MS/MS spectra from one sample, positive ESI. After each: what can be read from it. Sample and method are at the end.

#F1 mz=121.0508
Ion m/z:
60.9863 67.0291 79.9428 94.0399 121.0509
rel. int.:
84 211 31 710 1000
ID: Likely Purine, c1ncc2nc[nH]c2n1 (C5H4N4, [M+H]+). Class: Diazines.
Structure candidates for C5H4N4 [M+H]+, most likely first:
Purine, c1ncc2nc[nH]c2n1: 80%
4-aminopyrimidine-5-carbonitrile, N#Cc1cncnc1N: 4%
1H-pyrrolo[2,3-d]imidazol-5-imine, N=C1C=c2[nH]cnc2=N1: 3%
not listed: 13%
Peak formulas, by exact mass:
67.0291 C3H3N2+ loss of C2H2N2
94.0399 C4H4N3+ loss of HCN
121.0509 precursor

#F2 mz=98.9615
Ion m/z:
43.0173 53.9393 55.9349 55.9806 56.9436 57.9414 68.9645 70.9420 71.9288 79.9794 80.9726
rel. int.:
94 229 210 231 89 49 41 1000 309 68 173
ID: Reads as inorganic or metal-containing ion.

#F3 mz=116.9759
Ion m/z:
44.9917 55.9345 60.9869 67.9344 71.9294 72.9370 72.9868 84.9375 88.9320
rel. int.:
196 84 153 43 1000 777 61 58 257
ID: Reads as inorganic or metal-containing ion.

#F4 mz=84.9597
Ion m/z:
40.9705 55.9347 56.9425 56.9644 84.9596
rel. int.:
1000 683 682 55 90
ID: Reads as inorganic or metal-containing ion.

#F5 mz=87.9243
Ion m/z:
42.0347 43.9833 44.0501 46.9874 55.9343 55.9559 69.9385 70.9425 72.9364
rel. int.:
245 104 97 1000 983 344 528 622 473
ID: Reads as inorganic or metal-containing ion.

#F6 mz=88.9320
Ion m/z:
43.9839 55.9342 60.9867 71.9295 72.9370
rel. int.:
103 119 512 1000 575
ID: Reads as inorganic or metal-containing ion.

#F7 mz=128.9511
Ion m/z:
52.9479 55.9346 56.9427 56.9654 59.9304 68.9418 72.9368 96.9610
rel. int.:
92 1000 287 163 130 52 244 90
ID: Reads as inorganic or metal-containing ion.

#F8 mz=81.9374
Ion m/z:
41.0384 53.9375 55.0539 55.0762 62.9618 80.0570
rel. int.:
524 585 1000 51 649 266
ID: Reads as inorganic or metal-containing ion. A better scan would help confirm this.

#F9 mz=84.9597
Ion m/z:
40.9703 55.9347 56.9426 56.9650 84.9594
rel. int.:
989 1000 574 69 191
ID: Reads as inorganic or metal-containing ion.

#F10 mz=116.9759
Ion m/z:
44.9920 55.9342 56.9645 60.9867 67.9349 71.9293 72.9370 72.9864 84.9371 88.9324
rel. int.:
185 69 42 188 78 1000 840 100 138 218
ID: Reads as inorganic or metal-containing ion.

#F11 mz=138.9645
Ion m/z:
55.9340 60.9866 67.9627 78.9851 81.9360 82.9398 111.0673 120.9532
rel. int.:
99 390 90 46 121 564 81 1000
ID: Reads as inorganic or metal-containing ion.

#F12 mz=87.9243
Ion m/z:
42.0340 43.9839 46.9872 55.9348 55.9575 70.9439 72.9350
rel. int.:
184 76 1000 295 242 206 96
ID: Reads as inorganic or metal-containing ion.

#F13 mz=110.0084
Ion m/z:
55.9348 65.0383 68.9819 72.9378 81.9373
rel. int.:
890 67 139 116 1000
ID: Reads as inorganic or metal-containing ion.

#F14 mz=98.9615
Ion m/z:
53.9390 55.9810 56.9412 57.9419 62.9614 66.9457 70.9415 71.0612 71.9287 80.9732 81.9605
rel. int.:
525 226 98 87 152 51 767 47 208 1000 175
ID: Reads as inorganic or metal-containing ion.

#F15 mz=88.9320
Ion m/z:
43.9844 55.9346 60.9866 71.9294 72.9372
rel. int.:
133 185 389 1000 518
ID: Reads as inorganic or metal-containing ion.

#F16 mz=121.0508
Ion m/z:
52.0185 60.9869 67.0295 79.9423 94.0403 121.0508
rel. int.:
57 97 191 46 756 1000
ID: Likely Purine, c1ncc2nc[nH]c2n1 (C5H4N4, [M+H]+). Class: Diazines.
Structure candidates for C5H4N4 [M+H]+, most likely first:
Purine, c1ncc2nc[nH]c2n1: 80%
4-aminopyrimidine-5-carbonitrile, N#Cc1cncnc1N: 4%
1H-pyrrolo[2,3-d]imidazol-5-imine, N=C1C=c2[nH]cnc2=N1: 3%
not listed: 13%
Peak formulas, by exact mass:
52.0185 C3H2N+ loss of C2H3N3
67.0295 C3H3N2+ loss of C2H2N2
94.0403 C4H4N3+ loss of HCN
121.0508 precursor

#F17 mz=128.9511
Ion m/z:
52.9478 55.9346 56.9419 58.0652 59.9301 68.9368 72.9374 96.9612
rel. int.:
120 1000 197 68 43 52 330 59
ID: Reads as inorganic or metal-containing ion.

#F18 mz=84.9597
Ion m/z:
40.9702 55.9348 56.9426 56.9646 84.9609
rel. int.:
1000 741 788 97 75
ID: Reads as inorganic or metal-containing ion.

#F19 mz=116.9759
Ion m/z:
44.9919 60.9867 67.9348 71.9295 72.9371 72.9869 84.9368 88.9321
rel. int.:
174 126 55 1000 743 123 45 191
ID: Reads as inorganic or metal-containing ion.

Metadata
Organism: Homo sapiens
Mass spectrometer: 6545 Q-TOF LC/MS
Study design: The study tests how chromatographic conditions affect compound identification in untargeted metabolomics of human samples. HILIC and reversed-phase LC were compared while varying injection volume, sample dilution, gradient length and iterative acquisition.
Dose: 30 uL injection
Study: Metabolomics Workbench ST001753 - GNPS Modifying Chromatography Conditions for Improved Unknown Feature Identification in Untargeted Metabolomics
